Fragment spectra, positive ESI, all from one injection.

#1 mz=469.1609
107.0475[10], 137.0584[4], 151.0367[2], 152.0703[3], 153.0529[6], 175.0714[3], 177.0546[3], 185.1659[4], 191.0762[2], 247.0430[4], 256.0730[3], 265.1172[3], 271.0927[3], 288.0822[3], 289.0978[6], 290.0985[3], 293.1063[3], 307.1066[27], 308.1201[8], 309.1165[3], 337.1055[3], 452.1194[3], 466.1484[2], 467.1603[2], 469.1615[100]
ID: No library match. Formula: undetermined. Neutral losses: C6H10O5 to 307.1066, C6H12O6 to 289.0978. Fragments with one fitting formula: 152.0703 C8H10NO2+. Retention 197 s.

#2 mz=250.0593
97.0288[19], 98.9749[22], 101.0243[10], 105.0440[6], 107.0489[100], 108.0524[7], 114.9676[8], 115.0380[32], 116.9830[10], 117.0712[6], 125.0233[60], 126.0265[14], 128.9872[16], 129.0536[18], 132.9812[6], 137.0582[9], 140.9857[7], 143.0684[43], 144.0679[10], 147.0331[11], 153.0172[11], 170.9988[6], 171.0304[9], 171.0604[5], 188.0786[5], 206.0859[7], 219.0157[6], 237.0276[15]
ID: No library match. Formula: undetermined. Fragments with one fitting formula: 125.0233 C6H5O3+, 115.0380 C5H7O3+, 107.0489 C7H7O+, 105.0440 C6H5N2+, 97.0288 C5H5O2+. Retention 200 s.

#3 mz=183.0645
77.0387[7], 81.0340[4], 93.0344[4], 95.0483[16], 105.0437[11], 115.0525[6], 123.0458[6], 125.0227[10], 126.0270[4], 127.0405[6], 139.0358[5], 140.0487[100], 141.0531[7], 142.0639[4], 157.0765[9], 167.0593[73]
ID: Tentative composition C9H11O4+. Some main peaks are unassigned, so the spectrum may be mixed. Retention 201 s.

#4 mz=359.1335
73.0280[6] [C3H5O2+], 81.0325[7] [C5H5O+], 85.0287[14] [C4H5O2+], 87.0450[6], 93.0338[13] [C6H5O+], 97.0277[11] [C5H5O2+], 98.9787[2], 105.0311[4], 107.0465[3], 110.0336[3], 111.0426[8], 115.0386[39] [C5H7O3+], 116.0442[4], 125.0224[11] [C6H5O3+], 125.0597[49] [C7H9O2+], 133.0486[9] [C5H9O4+], 137.0592[10] [C8H9O2+], 143.0364[2], 151.0372[3], 153.0543[100] [C8H9O3+], 154.0594[11], 161.0430[7] [C6H9O5+], 161.0813[3], 163.0719[6], 164.0859[2], 171.0617[2], 189.0112[2], 213.0761[2], 221.0954[2], 245.0833[2], 324.1107[2], 339.1355[2]
ID: Likely formula C16H22O9 ([M+H]+, ion C16H23O9+). Retention 202 s.

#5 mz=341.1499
99.0439[3], 105.0355[2], 122.0355[3], 125.0587[3], 137.0593[100] [C8H9O2+], 138.0633[8], 152.0708[4], 153.0526[6], 163.0731[2], 164.0611[3], 190.0727[13] [C10H10N2O2+•], 205.0963[67] [C11H13N2O2+], 206.0994[7], 238.0906[2]
ID: Likely formula C19H20N2O4 ([M+H]+, ion C19H21N2O4+). Retention 202 s.

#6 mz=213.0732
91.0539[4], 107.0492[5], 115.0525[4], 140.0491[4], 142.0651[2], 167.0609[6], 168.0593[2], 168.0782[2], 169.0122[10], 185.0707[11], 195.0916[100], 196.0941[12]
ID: Composition C8H14NaO5+; not identified further. Another ion of the same compound would help confirm this. Some main peaks are unassigned, so the spectrum may be mixed. Retention 207 s.

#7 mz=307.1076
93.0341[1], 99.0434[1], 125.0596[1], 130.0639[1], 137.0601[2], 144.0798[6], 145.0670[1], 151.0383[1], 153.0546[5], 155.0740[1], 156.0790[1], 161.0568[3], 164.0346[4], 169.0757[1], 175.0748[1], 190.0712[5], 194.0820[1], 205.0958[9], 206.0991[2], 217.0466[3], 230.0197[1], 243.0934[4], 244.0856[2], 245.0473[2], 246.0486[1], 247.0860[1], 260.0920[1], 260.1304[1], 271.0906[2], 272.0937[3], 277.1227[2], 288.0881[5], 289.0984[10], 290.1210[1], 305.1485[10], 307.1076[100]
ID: Tentative composition C18H15N2O3+. Retention 209 s.

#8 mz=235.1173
68.9971[10] [C3HO2+], 87.0073[100] [C3H3O3+], 87.0458[8], 88.0108[7], 97.0656[37], 103.0517[5], 105.0184[12] [C3H5O4+], 115.0109[5], 115.0385[33] [C5H7O3+], 115.0758[20] [C6H11O2+], 125.0573[21], 143.0687[18], 143.1044[7], 153.0567[5], 155.0649[6], 164.0629[4], 178.0483[5], 189.0550[4], 201.0216[4], 218.1048[12]
ID: Tentative composition C10H19O6+. Retention 211 s.
Candidates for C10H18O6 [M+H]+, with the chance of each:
dipropyl 2,3-dihydroxybutanedioate, CCCOC(=O)C(O)C(O)C(=O)OCCC (11%)
none of these (89%)

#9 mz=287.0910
89.0405[3], 90.0431[3], 95.0480[3], 102.0463[5], 103.0518[3], 105.0453[3], 107.0492[28] [C7H7O+], 117.0317[4], 119.0471[14], 123.0434[48] [C7H7O2+], 124.0483[6], 130.0416[13] [C9H6O+•], 131.0472[7], 135.0430[63] [C8H7O2+], 136.0510[100] [C8H8O2+•], 137.0534[11], 145.0298[3], 147.0440[24] [C9H7O2+], 148.0499[22], 149.0500[4], 153.0653[3], 159.0422[10], 165.0718[6], 175.0784[4], 177.0529[3], 181.0514[3], 183.0811[6], 193.0655[5], 211.0733[7], 215.0571[4], 229.0845[3], 239.0710[4], 244.0390[3], 257.0812[18] [C15H13O4+], 258.0827[3], 271.0651[4]
ID: Likely formula C16H14O5 ([M+H]+, ion C16H15O5+). Retention 214 s.
Candidates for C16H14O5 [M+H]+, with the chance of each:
COc1cc(O)c2c(c1)OCC1c3ccc(O)cc3OC21 (4%)
Nissolin, COc1c(O)ccc2c1OC1c3ccc(O)cc3OCC21 (4%)
Nissicarpin, COc1cc(O)c2c(c1)OC1c3ccc(O)cc3OCC21 (3%)
none of these (89%)

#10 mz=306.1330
93.0333[7] [C6H5O+], 107.0509[6], 111.0444[9] [C6H7O2+], 111.0907[7], 137.0591[18] [C8H9O2+], 147.0418[6], 152.0414[8], 153.0554[17], 154.0595[12], 155.0295[6], 155.0493[37] [C11H7O+], 176.0598[15], 182.0590[17], 187.0764[17], 191.0784[12], 199.0585[5], 199.0761[7], 210.0522[29] [C10H10O5+•], 211.0556[9], 215.0686[12] [C13H11O3+], 218.0988[10], 227.0601[18], 228.0611[8], 229.0701[9], 234.0904[24] [C16H12NO+], 235.1001[18], 236.1066[43], 242.0808[100] [C14H12NO3+], 243.0775[13], 245.0702[6], 260.0898[8] [C14H14NO4+], 276.1261[8], 304.1691[6]
ID: Tentative composition C16H20NO5+. Retention 218 s.

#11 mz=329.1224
85.0284[26] [C4H5O2+], 93.0323[21] [C6H5O+], 103.0383[45] [C4H7O3+], 105.0335[16] [C7H5O+], 107.0495[5] [C7H7O+], 111.0441[13] [C6H7O2+], 113.0206[9], 113.0598[4], 116.0495[14], 123.0418[6], 125.0593[53] [C7H9O2+], 126.0623[4], 131.0491[7] [C9H7O+], 137.0573[7], 144.0445[25], 147.0453[7], 149.0590[49] [C9H9O2+], 150.0641[5], 153.0550[100] [C8H9O3+], 154.0561[6], 172.0385[27], 175.0466[5], 177.0526[4], 177.0757[16] [C7H13O5+], 190.0481[10], 199.0493[6], 229.0870[8], 239.0811[4], 241.0571[6], 264.0713[5], 266.0845[5], 268.0619[6], 269.0772[4], 273.0782[4], 281.0777[6], 295.0630[4]
ID: Tentative composition C15H21O8+. Retention 229 s.

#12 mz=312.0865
105.0332[29] [C7H5O+], 107.0474[7], 120.0812[4], 133.0272[5] [C8H5O2+], 137.0594[17] [C8H9O2+], 145.0636[5] [C10H9O+], 149.0598[70] [C9H9O2+], 151.0376[4] [C8H7O3+], 161.0608[4], 165.0547[4] [C9H9O3+], 177.0555[4], 193.0579[5], 197.0569[5], 220.0748[12] [C15H10NO+], 225.0766[6], 238.0876[14], 239.0899[5], 242.0773[5], 248.0703[6] [C16H10NO2+], 249.0766[9], 265.0719[10], 265.1061[9], 266.0802[100] [C16H12NO3+], 267.0846[15], 297.0698[6], 297.0974[5], 310.1720[4]
ID: Likely formula C17H13NO5 ([M+H]+, ion C17H14NO5+). Retention 229 s.

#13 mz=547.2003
239.0535[5] [C11H11O6+], 239.0887[17] [C10H16NaO5+], 240.0937[2], 267.0815[3], 285.0941[100] [C11H18NaO7+], 286.0981[13]
ID: Tentative composition C22H36NaO14+. Retention 234 s.

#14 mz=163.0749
91.0537[18] [C7H7+], 105.0434[7], 107.0484[4] [C7H7O+], 115.0537[50] [C9H7+], 116.0588[8], 117.0695[25] [C9H9+], 118.0713[4], 119.0241[2], 119.0488[4] [C8H7O+], 120.0576[2], 126.0453[6], 127.0532[40] [C10H7+], 128.0311[7], 128.0579[4], 129.0450[3], 144.0563[11] [C10H8O+•], 145.0644[71] [C10H9O+], 146.0662[8], 147.0445[5] [C9H7O2+], 148.0510[2], 155.0596[100], 156.0637[11], 163.0746[17] [C10H11O2+ precursor]
ID: Likely formula C10H10O2 ([M+H]+, ion C10H11O2+). Retention 235 s.
Candidates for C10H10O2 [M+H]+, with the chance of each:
p-hydroxyphenylbut-3-ene-2-one, CC(=O)C=Cc1ccc(O)cc1 (15%)
none of these (85%)

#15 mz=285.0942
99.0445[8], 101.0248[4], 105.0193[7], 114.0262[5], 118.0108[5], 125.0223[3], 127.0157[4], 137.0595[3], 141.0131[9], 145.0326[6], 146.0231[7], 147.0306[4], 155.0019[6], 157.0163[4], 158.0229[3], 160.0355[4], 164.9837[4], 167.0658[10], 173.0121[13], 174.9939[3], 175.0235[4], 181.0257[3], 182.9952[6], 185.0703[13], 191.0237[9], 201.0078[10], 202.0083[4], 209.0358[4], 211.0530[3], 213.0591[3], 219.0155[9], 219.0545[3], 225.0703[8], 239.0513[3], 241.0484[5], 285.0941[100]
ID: Composition C11H18NaO7+; not identified further. Another ion of the same compound would help confirm this. Retention 238 s.

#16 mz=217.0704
68.9967[3], 97.0279[83] [C5H5O2+], 98.0309[3], 99.0421[2], 101.0236[25] [C4H5O3+], 115.0383[35] [C5H7O3+], 116.0426[3], 125.0225[100] [C6H5O3+], 126.0265[4], 129.0520[3], 131.0859[3], 143.0337[5] [C6H7O4+], 143.0698[82] [C7H11O3+], 144.0718[7], 153.0166[5], 162.0550[4], 171.0271[5]
ID: Likely formula C9H12O6 ([M+H]+, ion C9H13O6+). Retention 238 s.

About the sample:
Source given for the study: food metagenome
Acquired on: maXis
Study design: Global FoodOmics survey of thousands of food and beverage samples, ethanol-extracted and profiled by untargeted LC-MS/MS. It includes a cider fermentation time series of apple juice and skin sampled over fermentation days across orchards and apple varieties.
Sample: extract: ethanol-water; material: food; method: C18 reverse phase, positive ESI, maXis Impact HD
Project: GFOP - Food - Plate1-26;28
Keywords: Food, Global FoodOmics, GFOP, Beverage
Repository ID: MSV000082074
